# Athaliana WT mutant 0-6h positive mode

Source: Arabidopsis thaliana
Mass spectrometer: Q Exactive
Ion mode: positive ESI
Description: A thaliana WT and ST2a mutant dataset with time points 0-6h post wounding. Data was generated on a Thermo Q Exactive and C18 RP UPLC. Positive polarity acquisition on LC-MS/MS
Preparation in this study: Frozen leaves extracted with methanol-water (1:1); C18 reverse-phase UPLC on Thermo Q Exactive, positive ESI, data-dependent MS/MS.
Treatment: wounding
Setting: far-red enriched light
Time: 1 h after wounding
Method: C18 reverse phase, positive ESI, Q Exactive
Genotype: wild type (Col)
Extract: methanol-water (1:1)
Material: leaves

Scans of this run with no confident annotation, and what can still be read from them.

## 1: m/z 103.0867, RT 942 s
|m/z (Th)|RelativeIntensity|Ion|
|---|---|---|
|58.0657|5|C3H8N+ (CH3NO lost)|
|59.0610|100|C2H7N2+ (C2H4O lost)|
|60.0450|50|C2H6NO+ (C2H5N lost)|
|61.0402|14||
|61.0420|2||
|61.0483|17||
|80.0349|3||
|85.0764|5|C4H9N2+ (H2O lost)|
|86.0604|4||
|100.0247|5||
|103.0867|7|precursor|
Which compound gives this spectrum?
Ion C4H11N2O+, likely [M+H]+ of C4H10N2O; structure open.
Possible structures for C4H10N2O [M+H]+ (probability): 9% 2,5-dimethyl-1,3,4-oxadiazolidine, CC1NNC(C)O1 | 3% 3,5-dimethyl-1,2,4-oxadiazolidine, CC1NOC(C)N1 | 88% something else

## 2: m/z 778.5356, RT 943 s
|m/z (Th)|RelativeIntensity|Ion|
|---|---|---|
|60.0814|9|C3H10N+|
|71.0735|11||
|86.0968|46|C5H12N+|
|98.9844|15||
|104.1072|3||
|124.9998|38||
|184.0729|100||
What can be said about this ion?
Best ion formula, uncertain: C42H78NNaO8P+. This ion alone may not settle the call.

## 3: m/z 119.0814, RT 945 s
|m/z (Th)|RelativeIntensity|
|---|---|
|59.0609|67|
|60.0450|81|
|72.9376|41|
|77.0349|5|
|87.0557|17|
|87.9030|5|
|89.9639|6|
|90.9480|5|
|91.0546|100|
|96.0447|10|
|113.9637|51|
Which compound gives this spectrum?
Best ion formula, uncertain: C4H11N2O2+. The call may need more than this one scan.

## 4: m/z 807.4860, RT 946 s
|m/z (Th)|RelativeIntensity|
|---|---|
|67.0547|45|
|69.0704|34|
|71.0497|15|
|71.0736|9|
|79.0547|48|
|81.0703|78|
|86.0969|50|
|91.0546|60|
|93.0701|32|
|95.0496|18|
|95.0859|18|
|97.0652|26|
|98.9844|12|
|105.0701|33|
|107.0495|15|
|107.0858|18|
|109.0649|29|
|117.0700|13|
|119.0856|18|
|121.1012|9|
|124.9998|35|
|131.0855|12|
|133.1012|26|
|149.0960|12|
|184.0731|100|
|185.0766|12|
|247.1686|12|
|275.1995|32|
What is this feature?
Low-mass fragments fit 133.1012 C10H13+, 131.0855 C10H11+, 121.1012 C9H13+, 119.0856 C9H11+, 117.0700 C9H9+, 109.0649 C7H9O+, 107.0858 C8H11+, 107.0495 C7H7O+, 105.0701 C8H9+, 97.0652 C6H9O+, 95.0859 C7H11+, 95.0496 C6H7O+, 93.0701 C7H9+, 91.0546 C7H7+, 86.0969 C5H12N+, 81.0703 C6H9+, 79.0547 C6H7+, 71.0497 C4H7O+, 69.0704 C5H9+, 67.0547 C5H7+.

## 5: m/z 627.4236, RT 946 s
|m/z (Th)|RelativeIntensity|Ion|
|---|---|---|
|53.0392|12|C4H5+|
|55.0184|14|C3H3O+|
|55.0548|23|C4H7+|
|67.0548|66|C5H7+|
|69.0704|47|C5H9+|
|71.0496|53|C4H7O+|
|79.0547|75|C6H7+|
|81.0703|100|C6H9+|
|91.0546|74|C7H7+|
|93.0702|37|C7H9+|
|95.0495|26|C6H7O+|
|95.0858|34|C7H11+|
|97.0651|16|C6H9O+|
|105.0701|52|C8H9+|
|107.0493|26|C7H7O+|
|107.0857|19|C8H11+|
|109.0650|21|C7H9O+|
|117.0700|18|C9H9+|
|119.0856|33|C9H11+|
|121.1012|15|C9H13+|
|131.0854|26|C10H11+|
|133.1011|34|C10H13+|
|145.1010|17|C11H13+|
|147.1167|15|C11H15+|
|149.0960|21|C10H13O+|
|159.1166|11|C12H15+|
|179.1424|13|C12H19O+|
|275.1999|32|C18H27O2+|
What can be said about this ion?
Best ion formula, uncertain: C38H59O7+. This ion alone may not settle the call.

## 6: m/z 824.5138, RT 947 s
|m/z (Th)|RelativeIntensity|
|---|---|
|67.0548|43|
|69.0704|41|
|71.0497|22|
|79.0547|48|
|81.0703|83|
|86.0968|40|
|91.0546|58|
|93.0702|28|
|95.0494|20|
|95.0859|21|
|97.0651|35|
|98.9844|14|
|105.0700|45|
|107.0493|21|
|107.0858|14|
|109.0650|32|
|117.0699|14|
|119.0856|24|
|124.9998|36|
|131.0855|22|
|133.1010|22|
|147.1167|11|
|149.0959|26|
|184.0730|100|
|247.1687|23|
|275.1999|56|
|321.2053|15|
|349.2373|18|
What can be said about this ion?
Low-mass fragments fit 147.1167 C11H15+, 133.1010 C10H13+, 131.0855 C10H11+, 119.0856 C9H11+, 117.0699 C9H9+, 109.0650 C7H9O+, 107.0858 C8H11+, 107.0493 C7H7O+, 105.0700 C8H9+, 97.0651 C6H9O+, 95.0859 C7H11+, 95.0494 C6H7O+, 93.0702 C7H9+, 91.0546 C7H7+, 86.0968 C5H12N+, 81.0703 C6H9+, 79.0547 C6H7+, 71.0497 C4H7O+, 69.0704 C5H9+, 67.0548 C5H7+.

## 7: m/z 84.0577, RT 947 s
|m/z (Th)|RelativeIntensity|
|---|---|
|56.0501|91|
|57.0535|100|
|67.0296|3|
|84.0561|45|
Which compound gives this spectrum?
Ion C3H6N3+, likely [M+H]+ of C3H5N3; structure open.

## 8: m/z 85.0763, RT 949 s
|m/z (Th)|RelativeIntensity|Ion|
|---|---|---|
|58.0293|2||
|58.0657|11|C3H8N+ (HCN lost)|
|68.0500|15|C4H6N+ (NH3 lost)|
|74.0785|1||
|85.0765|100|precursor|
Which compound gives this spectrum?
Ion C4H9N2+, likely [M+H]+ of C4H8N2; structure open.
